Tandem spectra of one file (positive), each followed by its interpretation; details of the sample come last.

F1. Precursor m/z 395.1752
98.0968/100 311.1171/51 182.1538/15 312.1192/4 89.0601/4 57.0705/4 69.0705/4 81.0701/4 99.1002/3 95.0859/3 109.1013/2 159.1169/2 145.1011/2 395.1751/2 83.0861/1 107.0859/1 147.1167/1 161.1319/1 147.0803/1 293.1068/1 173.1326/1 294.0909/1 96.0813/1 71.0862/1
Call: By mass alone: 98.0968 C6H12N+. tR 9.1 min.

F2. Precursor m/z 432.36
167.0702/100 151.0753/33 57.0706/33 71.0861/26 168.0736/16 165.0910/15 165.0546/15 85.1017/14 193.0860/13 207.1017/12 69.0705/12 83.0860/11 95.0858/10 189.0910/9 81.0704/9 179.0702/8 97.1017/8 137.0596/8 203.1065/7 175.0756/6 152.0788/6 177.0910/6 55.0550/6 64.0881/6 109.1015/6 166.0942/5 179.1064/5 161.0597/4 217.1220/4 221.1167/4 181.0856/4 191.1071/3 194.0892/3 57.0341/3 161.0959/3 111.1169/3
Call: By mass alone: 109.1015 C8H13+, 97.1017 C7H13+, 95.0858 C7H11+, 85.1017 C6H13+, 83.0860 C6H11+, 81.0704 C6H9+, 71.0861 C5H11+, 69.0705 C5H9+, 57.0706 C4H9+. tR 9.1 min.

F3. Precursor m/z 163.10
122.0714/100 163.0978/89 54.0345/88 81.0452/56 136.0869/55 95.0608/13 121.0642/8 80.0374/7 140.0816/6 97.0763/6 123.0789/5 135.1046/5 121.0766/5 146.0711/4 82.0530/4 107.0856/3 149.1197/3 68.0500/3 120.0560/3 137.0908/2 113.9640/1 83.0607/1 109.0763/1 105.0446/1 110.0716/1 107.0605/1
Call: By mass alone: 95.0608 C5H7N2+, 81.0452 C4H5N2+, 54.0345 C3H4N+. tR 9.1 min.

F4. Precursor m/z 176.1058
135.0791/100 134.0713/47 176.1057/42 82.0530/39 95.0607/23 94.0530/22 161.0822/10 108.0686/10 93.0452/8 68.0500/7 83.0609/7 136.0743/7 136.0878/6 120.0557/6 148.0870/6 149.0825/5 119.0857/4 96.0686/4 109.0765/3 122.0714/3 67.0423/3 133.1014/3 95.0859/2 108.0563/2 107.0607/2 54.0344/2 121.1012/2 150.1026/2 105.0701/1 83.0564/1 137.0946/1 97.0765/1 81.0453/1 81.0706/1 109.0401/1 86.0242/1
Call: By mass alone: 161.0822 C8H9N4+, 149.0825 C7H9N4+, 148.0870 C8H10N3+, 134.0713 C7H8N3+, 120.0557 C6H6N3+, 68.0500 C4H6N+. tR 9.1 min.

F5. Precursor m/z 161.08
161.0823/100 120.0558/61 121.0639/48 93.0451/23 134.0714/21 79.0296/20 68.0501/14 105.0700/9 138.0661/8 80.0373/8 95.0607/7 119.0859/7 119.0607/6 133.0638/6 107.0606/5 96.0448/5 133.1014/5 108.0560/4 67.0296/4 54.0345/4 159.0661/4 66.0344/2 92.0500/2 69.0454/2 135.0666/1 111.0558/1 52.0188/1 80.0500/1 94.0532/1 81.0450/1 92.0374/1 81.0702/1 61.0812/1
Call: By mass alone: 108.0560 C5H6N3+, 107.0606 C6H7N2+, 96.0448 C5H6NO+, 95.0607 C5H7N2+, 93.0451 C5H5N2+, 79.0296 C4H3N2+, 68.0501 C4H6N+, 67.0296 C3H3N2+, 54.0345 C3H4N+. tR 9.1 min.

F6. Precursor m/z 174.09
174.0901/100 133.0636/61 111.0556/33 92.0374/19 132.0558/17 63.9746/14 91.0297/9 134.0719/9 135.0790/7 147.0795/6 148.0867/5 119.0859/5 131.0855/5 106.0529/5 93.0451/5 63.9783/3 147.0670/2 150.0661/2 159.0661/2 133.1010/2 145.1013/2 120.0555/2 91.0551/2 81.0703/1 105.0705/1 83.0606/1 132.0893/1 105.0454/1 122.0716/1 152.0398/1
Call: By mass alone: 132.0558 C7H6N3+, 131.0855 C10H11+, 119.0859 C9H11+. tR 9.1 min.

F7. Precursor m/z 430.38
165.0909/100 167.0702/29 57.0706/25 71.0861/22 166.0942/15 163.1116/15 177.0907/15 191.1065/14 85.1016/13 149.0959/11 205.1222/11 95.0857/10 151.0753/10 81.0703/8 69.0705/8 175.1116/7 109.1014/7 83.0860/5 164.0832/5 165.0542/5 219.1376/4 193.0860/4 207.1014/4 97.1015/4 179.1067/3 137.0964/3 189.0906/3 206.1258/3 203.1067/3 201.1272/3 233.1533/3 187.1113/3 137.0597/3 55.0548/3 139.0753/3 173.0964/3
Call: By mass alone: 109.1014 C8H13+, 95.0857 C7H11+, 85.1016 C6H13+, 83.0860 C6H11+, 81.0703 C6H9+, 71.0861 C5H11+, 69.0705 C5H9+, 57.0706 C4H9+. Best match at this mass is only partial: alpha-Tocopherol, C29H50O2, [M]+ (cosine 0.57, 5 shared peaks). tR 9.1 min.

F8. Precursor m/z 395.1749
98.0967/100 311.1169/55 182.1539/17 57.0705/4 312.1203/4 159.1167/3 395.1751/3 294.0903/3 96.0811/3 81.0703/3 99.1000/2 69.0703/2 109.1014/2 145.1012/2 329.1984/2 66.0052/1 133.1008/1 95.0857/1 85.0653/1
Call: By mass alone: 98.0967 C6H12N+. tR 9.2 min.

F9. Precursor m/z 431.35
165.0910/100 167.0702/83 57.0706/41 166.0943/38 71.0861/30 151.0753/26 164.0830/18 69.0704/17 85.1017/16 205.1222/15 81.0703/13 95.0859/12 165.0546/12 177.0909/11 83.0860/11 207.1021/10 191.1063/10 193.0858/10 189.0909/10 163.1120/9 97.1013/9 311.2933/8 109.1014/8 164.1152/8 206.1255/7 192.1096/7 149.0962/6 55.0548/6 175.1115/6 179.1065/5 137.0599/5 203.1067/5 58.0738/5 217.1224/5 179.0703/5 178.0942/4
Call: By mass alone: 163.1120 C11H15O+, 149.0962 C10H13O+, 109.1014 C8H13+, 97.1013 C7H13+, 95.0859 C7H11+, 85.1017 C6H13+, 83.0860 C6H11+, 81.0703 C6H9+, 71.0861 C5H11+, 69.0704 C5H9+, 57.0706 C4H9+, 55.0548 C4H7+. tR 9.2 min.

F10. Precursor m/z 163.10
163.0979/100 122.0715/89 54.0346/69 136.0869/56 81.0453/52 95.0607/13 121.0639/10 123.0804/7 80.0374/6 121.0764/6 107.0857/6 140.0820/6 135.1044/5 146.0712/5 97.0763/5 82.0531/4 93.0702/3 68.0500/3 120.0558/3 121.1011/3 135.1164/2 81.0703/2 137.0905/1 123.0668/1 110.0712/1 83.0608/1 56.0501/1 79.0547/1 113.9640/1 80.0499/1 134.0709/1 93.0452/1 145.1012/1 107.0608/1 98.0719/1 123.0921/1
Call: By mass alone: 123.0804 C8H11O+, 122.0715 C6H8N3+, 121.0764 C7H9N2+, 107.0857 C8H11+, 95.0607 C5H7N2+, 81.0453 C4H5N2+. tR 9.2 min.

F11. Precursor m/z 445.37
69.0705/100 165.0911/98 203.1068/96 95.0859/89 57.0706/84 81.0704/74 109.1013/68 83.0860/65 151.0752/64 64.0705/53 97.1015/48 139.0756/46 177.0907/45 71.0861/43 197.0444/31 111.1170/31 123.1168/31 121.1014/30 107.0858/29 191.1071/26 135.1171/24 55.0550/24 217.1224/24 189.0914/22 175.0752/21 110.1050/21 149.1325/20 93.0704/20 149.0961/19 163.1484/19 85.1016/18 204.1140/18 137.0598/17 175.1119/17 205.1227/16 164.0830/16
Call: By mass alone: 163.1484 C12H19+, 149.1325 C11H17+, 149.0961 C10H13O+, 135.1171 C10H15+, 123.1168 C9H15+, 111.1170 C8H15+, 109.1013 C8H13+, 107.0858 C8H11+, 97.1015 C7H13+, 95.0859 C7H11+, 93.0704 C7H9+, 85.1016 C6H13+, 83.0860 C6H11+, 81.0704 C6H9+, 71.0861 C5H11+, 69.0705 C5H9+, 57.0706 C4H9+. tR 9.2 min.

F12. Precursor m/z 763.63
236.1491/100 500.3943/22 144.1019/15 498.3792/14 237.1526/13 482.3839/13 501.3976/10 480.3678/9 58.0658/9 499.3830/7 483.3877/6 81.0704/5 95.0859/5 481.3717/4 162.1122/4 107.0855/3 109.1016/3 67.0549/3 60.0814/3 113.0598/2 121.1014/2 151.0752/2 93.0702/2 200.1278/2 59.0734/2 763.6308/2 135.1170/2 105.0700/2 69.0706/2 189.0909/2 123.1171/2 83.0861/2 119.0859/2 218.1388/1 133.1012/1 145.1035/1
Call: By mass alone: 144.1019 C7H14NO2+, 81.0704 C6H9+, 58.0658 C3H8N+. tR 9.2 min.

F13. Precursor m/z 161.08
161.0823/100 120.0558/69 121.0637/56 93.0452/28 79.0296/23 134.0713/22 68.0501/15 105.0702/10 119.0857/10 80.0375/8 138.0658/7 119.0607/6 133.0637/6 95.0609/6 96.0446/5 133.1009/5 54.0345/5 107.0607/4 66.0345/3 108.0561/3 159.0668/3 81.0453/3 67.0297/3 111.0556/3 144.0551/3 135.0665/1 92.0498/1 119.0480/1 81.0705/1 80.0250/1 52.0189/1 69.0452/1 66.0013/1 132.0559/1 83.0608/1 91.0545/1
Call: By mass alone: 107.0607 C6H7N2+, 96.0446 C5H6NO+, 95.0609 C5H7N2+, 93.0452 C5H5N2+, 79.0296 C4H3N2+, 68.0501 C4H6N+, 54.0345 C3H4N+. tR 9.2 min.

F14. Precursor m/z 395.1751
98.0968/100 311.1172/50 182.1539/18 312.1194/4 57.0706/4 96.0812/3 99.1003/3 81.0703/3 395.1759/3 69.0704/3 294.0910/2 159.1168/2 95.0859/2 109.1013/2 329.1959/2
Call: By mass alone: 98.0968 C6H12N+. tR 9.2 min.

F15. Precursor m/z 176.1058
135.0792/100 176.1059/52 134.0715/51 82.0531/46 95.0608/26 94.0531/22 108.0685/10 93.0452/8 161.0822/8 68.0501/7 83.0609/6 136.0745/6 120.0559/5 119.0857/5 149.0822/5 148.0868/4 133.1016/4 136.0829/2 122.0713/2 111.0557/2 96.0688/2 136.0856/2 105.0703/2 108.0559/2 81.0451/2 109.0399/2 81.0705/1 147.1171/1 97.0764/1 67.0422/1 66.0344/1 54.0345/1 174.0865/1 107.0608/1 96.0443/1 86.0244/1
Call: By mass alone: 161.0822 C8H9N4+, 149.0822 C7H9N4+, 134.0715 C7H8N3+, 120.0559 C6H6N3+, 119.0857 C9H11+, 68.0501 C4H6N+. tR 9.2 min.

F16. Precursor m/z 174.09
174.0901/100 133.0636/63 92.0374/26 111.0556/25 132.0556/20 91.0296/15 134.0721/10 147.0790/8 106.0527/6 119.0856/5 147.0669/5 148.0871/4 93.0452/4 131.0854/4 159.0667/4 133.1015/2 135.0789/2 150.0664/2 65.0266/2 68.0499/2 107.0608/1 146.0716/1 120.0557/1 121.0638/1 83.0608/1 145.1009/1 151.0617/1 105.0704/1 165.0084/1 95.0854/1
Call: By mass alone: 159.0667 C8H7N4+, 147.0669 C7H7N4+, 132.0556 C7H6N3+, 131.0854 C10H11+, 119.0856 C9H11+. tR 9.2 min.

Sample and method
Source: Euphorbiaceae
Mass spectrometer: Q-Exactive Plus
Preparation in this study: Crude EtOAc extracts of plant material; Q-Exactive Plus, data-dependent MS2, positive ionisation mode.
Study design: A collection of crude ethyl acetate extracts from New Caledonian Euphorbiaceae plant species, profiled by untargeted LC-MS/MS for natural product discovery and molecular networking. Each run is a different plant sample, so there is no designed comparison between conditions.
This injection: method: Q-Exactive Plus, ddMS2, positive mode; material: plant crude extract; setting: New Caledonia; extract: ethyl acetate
Study: New Caledonian Euphorbiaceae part1
